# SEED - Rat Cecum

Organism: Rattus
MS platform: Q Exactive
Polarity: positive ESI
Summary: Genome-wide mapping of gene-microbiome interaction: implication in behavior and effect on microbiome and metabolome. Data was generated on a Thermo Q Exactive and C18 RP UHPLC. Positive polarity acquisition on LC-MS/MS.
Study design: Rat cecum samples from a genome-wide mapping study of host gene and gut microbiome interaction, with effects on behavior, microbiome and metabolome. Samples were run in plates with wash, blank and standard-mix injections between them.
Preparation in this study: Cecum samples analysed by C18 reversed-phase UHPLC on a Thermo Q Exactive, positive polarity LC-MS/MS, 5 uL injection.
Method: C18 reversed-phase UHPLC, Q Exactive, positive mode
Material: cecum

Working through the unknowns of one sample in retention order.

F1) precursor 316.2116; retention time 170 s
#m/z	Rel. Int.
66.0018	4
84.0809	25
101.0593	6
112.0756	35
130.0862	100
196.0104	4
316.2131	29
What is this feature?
C16H30NO5+; most likely C16H29NO5 as [M+H]+. No structure assigned.
Annotated peaks: m/z 316.2131 C16H30NO5+ (precursor); m/z 130.0862 C6H12NO2+ (loss of C10H18O3); m/z 112.0756 C6H10NO+; m/z 101.0593 C5H9O2+; m/z 84.0809 C5H10N+

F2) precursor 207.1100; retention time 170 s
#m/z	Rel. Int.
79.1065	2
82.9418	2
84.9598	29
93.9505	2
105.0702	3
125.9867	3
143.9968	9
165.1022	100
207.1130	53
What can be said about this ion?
C11H15N2O2+; most likely C11H14N2O2 as [M+H]+. No structure assigned.
Annotated peaks: m/z 207.1130 C11H15N2O2+ (precursor); m/z 165.1022 C9H13N2O+ (loss of C2H2O)

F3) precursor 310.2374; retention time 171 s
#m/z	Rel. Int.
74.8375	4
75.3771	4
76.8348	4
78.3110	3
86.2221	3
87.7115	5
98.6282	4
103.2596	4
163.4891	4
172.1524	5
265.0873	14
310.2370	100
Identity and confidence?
Ion formula probably C18H32NO3+. This scan alone may not settle the call.

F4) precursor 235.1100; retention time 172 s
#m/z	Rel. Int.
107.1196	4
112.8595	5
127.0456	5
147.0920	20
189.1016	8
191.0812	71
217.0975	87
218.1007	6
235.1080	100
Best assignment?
C12H15N2O3+; most likely C12H14N2O3 as [M+H]+. No structure assigned.
Annotated peaks: m/z 235.1080 C12H15N2O3+ (precursor); m/z 217.0975 C12H13N2O2+ (loss of H2O); m/z 191.0812 C10H11N2O2+ (loss of C2H4O); m/z 189.1016 C11H13N2O+ (loss of CH2O2); m/z 147.0920 C9H11N2+ (loss of C3H4O3)

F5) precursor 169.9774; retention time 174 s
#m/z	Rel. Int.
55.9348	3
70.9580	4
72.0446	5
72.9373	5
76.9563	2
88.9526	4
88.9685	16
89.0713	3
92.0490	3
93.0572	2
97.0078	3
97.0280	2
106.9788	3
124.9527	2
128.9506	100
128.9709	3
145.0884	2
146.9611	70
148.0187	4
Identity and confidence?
Likely inorganic or metal-containing ion.

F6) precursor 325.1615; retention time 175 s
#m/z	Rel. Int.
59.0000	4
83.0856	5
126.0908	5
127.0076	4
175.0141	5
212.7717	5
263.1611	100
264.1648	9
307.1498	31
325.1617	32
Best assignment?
The ion is C15H26NaO6+. This scan alone may not settle the call.
Annotated peaks: m/z 325.1617 C15H26NaO6+ (precursor); m/z 263.1611 C14H24NaO3+ (loss of CH2O3); m/z 83.0856 C6H11+

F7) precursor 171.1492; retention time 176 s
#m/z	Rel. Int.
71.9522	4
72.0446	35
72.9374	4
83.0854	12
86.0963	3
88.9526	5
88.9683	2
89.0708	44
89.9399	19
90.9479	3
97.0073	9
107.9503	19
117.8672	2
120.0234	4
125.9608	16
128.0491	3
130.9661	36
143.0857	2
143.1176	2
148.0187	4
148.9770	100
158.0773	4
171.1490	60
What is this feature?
Ion formula probably C9H19N2O+. Much of the strong signal is not assigned to this ion.

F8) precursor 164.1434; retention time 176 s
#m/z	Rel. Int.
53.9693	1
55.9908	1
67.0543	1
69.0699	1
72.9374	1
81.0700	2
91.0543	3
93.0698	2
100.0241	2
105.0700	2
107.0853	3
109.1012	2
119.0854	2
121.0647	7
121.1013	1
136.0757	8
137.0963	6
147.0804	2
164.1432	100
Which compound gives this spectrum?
Ion formula probably C11H18N+. This scan alone may not settle the call.

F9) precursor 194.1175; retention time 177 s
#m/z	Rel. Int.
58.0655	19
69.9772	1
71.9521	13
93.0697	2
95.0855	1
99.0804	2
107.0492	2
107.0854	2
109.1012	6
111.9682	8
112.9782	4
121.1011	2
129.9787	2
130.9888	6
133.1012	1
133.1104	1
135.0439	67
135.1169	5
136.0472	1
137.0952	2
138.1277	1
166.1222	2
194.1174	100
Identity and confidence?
C11H16NO2+; most likely C11H16NO2 as [M]+. No structure assigned.
Structure candidates for C11H16NO2 [M]+, most likely first: (4-carboxyphenyl)methyl-trimethylazanium, C[N+](C)(C)Cc1ccc(C(=O)O)cc1 48%; (3-carboxyphenyl)methyl-trimethylazanium, C[N+](C)(C)Cc1cccc(C(=O)O)c1 3%; other 49%
Annotated peaks: m/z 194.1174 C11H16NO2+ (precursor); m/z 135.1169 C10H15+ (loss of CHNO2); m/z 135.0439 C8H7O2+ (loss of C3H9N); m/z 109.1012 C8H13+ (loss of C3H3NO2); m/z 58.0655 C3H8N+ (loss of C8H8O2)

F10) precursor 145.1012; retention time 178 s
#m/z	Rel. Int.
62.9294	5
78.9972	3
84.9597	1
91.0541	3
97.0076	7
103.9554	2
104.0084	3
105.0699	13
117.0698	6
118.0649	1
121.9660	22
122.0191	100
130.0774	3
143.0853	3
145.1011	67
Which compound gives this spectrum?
The ion is C11H13+. Possibly formed in the source. Much of the strong signal is not assigned to this ion.

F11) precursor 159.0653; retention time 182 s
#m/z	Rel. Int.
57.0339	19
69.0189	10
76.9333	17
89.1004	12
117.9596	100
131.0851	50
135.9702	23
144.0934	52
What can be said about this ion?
Ion formula probably C7H11O4+. This scan alone may not settle the call.

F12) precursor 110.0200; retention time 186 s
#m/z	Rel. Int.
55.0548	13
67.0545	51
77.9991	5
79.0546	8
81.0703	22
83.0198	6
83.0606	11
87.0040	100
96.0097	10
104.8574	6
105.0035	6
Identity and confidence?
Likely magnesium adduct ion: MgC2H4N3O+. This scan alone may not settle the call.

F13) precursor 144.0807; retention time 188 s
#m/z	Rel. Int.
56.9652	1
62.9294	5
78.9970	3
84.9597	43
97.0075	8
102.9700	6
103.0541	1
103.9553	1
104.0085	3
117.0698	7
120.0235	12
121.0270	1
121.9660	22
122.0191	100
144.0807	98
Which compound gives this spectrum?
Ion formula probably C10H10N+. Another ion of the same compound would help confirm this. Much of the strong signal is not assigned to this ion.

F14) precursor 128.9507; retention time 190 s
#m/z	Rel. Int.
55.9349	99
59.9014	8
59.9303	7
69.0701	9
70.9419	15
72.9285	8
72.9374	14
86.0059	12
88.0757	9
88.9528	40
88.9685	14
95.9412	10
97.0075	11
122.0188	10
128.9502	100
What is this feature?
Likely inorganic or metal-containing ion.

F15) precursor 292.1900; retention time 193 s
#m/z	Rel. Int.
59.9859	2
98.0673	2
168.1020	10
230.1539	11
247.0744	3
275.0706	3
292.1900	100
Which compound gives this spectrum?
C17H26NO3+; most likely C17H25NO3 as [M+H]+. No structure assigned. This scan alone may not settle the call.
Annotated peaks: m/z 292.1900 C17H26NO3+ (precursor); m/z 230.1539 C15H20NO+ (loss of C2H6O2); m/z 168.1020 C9H14NO2+ (loss of C8H12O)
